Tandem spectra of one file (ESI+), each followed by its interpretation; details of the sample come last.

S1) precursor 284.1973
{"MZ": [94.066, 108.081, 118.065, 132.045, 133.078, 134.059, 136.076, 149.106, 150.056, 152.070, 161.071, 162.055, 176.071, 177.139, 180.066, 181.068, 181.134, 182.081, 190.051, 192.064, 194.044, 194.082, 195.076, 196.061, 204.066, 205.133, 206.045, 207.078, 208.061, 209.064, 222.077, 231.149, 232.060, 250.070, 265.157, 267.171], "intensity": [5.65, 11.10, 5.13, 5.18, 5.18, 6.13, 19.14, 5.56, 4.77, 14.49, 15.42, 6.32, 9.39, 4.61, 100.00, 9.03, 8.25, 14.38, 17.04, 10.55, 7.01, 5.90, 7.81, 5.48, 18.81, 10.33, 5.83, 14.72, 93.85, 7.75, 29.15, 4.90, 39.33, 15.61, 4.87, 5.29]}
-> The ion is C14H26N3O3+. This scan alone may not settle the call. Some main peaks are unassigned, so the spectrum may be mixed. Eluted at 207 s.

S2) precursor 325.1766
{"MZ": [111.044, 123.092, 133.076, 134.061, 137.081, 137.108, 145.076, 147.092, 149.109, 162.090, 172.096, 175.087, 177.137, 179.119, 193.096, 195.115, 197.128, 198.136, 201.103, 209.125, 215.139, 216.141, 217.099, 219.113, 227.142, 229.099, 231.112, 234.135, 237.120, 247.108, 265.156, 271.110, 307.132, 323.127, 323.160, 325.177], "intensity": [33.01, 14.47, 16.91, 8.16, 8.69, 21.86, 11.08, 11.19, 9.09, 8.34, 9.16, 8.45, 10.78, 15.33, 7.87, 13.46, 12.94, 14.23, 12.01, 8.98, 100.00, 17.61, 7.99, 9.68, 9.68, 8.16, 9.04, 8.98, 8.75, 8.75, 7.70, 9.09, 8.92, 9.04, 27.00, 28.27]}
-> Mass differences fit C6H10O4 to 179.119. By mass alone: 137.108 C8H13N2+, 123.092 C7H11N2+. Eluted at 207 s.

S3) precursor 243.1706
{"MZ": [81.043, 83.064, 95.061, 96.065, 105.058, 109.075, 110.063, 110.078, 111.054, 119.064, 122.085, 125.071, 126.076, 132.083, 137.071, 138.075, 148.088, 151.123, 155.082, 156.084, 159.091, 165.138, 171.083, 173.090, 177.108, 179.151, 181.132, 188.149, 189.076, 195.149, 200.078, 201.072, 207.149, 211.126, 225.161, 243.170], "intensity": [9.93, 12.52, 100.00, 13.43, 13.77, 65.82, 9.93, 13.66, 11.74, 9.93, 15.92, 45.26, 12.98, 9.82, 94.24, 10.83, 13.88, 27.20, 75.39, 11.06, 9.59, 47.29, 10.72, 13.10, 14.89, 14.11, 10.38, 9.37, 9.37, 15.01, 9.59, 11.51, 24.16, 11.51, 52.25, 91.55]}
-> Mass differences fit 2 H2O to 207.149. Peaks explained: 225.161 C12H21N2O2+, 155.082 C7H11N2O2+, 109.075 C6H9N2+, 95.061 C5H7N2+. Tentative composition C12H23N2O3+. Confidence 0.54. Eluted at 207 s.

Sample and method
Organism or sample type: Solanum tuberosum
MS platform: maXis Impact
Flesh color: White
Material: potato tuber
Strain: Russet Burbank
Treatment: Chips
Method: C18 reversed-phase, positive polarity, maXis Impact
Dataset: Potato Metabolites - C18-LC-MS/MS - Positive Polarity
